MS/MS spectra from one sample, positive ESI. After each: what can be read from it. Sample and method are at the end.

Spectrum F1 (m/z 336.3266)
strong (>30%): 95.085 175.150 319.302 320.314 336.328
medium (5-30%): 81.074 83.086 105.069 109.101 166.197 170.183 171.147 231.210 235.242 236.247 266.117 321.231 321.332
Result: Best ion formula, uncertain: C22H42NO+. The call may need more than this one scan. Much of the strong signal is not assigned to this ion. Observed at 7.0 min.

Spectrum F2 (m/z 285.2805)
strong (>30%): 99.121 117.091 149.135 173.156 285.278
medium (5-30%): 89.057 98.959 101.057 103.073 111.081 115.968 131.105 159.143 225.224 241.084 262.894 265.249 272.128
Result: C18H37O2+; most likely C18H36O2 as [M+H]+. No structure assigned. Much of the strong signal is not assigned to this ion. Observed at 7.7 min.

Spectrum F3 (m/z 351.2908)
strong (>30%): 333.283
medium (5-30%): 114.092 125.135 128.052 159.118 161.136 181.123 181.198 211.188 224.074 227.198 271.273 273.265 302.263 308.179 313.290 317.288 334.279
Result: Best ion formula, uncertain: C22H39O3+. Much of the strong signal is not assigned to this ion. Observed at 7.5 min.

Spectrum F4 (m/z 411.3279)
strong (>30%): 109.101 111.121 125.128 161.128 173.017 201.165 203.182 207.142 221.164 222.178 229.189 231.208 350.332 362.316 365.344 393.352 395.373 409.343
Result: Best ion formula, uncertain: C28H43O2+. Much of the strong signal is not assigned to this ion. Observed at 7.8 min.

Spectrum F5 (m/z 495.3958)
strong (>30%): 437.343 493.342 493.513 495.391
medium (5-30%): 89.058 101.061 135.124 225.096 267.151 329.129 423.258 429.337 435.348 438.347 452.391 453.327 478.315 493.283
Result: Losses from the precursor: HNCO to 452.391. Observed at 8.3 min.

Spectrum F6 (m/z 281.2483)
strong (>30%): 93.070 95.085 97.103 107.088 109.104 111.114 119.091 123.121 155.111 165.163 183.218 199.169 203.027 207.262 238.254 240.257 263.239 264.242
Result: The ion is C18H33O2+. Much of the strong signal is not assigned to this ion. Observed at 6.9 min.

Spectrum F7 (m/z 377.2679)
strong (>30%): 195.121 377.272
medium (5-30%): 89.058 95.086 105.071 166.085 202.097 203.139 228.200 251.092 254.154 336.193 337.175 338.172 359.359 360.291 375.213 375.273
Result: By mass alone: 105.071 C8H9+, 95.086 C7H11+. Observed at 7.1 min.

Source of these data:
Sample origin: Homo sapiens
Mass spectrometer: maXis
Preparation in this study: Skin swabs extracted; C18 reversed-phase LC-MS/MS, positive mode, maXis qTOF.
Material: skin swab
Method: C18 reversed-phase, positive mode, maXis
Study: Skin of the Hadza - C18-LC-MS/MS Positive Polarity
Keywords: food, honey, plants, environment
